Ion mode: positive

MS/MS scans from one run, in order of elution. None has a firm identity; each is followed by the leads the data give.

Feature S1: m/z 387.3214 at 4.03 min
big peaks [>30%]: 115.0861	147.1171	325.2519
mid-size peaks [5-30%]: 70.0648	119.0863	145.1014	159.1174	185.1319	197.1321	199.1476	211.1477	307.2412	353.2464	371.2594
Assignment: Small ions: 159.1174 C12H15+, 147.1171 C11H15+, 145.1014 C11H13+, 70.0648 C4H8N+. Often a marker: 70.0648 (proline immonium); isomers are possible. Formula: undetermined. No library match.

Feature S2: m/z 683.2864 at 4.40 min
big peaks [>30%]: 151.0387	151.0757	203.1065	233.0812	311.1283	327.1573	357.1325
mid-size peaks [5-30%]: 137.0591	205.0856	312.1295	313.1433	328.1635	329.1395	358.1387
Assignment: Small ions: 151.0757 C9H11O2+, 151.0387 C8H7O3+. Formula: undetermined. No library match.

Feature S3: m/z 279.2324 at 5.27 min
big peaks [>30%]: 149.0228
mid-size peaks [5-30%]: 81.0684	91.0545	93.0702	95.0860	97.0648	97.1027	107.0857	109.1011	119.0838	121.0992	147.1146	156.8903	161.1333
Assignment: Ion formula C18H31O2+; adduct and structure open. A better scan would help confirm this. Much of the strong signal is not assigned to this ion.

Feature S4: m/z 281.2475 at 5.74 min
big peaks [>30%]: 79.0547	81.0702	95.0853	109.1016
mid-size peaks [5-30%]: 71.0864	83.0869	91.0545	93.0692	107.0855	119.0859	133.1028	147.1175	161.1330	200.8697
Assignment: Tentatively the lipid FA 18:1;O (C18H34O3, [M+H-H2O]+). Confidence 0.57.
Fragment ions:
  m/z 71.0864 C5H11+
  m/z 79.0547 C6H7+
  m/z 81.0702 C6H9+
  m/z 91.0545 C7H7+ (C11H26O2 lost)
  m/z 93.0692 C7H9+ (C11H24O2 lost)
  m/z 95.0853 C7H11+ (C11H22O2 lost)
  m/z 107.0855 C8H11+ (C10H22O2 lost)
  m/z 109.1016 C8H13+ (C10H20O2 lost)
  m/z 119.0859 C9H11+ (C9H22O2 lost)
  m/z 147.1175 C11H15+ (C7H18O2 lost)

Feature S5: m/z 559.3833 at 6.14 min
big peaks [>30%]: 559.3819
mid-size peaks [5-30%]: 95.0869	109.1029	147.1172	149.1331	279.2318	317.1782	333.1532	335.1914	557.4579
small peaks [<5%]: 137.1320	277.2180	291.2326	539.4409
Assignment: Small ions: 149.1331 C11H17+, 147.1172 C11H15+. Formula: undetermined. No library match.

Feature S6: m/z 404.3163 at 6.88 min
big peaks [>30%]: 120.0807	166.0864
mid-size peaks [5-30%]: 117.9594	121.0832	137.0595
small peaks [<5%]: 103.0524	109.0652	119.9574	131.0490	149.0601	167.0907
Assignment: [M+H]+ of C25H41NO3; probably Phe-C16:0, CCCCCCCCCCCCCCCC(=O)NC(Cc1ccccc1)C(=O)O or a near isomer. Class: Carboxylic acids and derivatives. Confidence 0.87.
Candidates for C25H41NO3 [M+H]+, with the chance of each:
  Phe-C16:0, CCCCCCCCCCCCCCCC(=O)NC(Cc1ccccc1)C(=O)O (87%)
  none of these (13%)
Fragment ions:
  m/z 120.0807 C8H10N+
  m/z 131.0490 C9H7O+
  m/z 137.0595 C8H9O2+
  m/z 166.0864 C9H12NO2+

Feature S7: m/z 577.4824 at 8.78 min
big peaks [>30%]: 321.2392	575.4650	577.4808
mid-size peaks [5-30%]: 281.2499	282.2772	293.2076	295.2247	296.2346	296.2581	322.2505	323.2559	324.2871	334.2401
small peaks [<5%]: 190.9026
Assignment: Ion formula probably C34H66NaO5+.

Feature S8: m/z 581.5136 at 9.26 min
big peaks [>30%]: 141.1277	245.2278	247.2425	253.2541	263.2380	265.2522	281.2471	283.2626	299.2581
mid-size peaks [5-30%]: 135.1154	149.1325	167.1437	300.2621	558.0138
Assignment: Ion formula probably C36H69O5+. This ion alone may not settle the call. Confidence 0.87.
Fragment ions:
  m/z 141.1277 C9H17O+
  m/z 149.1325 C11H17+
  m/z 167.1437 C11H19O+
  m/z 247.2425 C18H31+
  m/z 263.2380 C18H31O+
  m/z 265.2522 C18H33O+
  m/z 281.2471 C18H33O2+
  m/z 283.2626 C18H35O2+
  m/z 299.2581 C18H35O3+

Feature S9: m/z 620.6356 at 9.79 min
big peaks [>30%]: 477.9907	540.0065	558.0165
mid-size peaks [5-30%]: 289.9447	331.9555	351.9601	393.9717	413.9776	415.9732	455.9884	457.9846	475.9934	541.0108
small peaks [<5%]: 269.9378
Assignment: Reads as inorganic or metal-containing ion. Confidence 0.80.
